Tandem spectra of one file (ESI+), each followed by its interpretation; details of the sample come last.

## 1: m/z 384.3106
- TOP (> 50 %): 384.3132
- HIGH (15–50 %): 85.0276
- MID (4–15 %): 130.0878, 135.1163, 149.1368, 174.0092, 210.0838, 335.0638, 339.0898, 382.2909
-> By mass alone: 130.0878 C6H12NO2+. No formula scored well. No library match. Eluted at 5.5 min.

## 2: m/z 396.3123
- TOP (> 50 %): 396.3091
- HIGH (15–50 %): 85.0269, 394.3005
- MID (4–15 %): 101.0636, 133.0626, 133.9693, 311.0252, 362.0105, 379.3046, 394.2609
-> Tentative composition C23H42NO4+. Eluted at 5.5 min.

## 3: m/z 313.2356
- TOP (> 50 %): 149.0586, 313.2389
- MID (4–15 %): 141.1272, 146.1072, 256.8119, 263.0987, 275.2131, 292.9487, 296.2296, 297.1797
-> Tentative composition C18H33O4+. This scan alone may not settle the call. Eluted at 5.5 min.

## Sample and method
Organism: Homo sapiens
Instrument: impact
Study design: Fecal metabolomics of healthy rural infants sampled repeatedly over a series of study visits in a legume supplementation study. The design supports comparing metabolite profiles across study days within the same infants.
Time: day 2
Material: feces
Clinical group: healthy
Method: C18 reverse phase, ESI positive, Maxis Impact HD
Extract: ethanol-water (9:1)
Study: Malawi Legume Study
MassIVE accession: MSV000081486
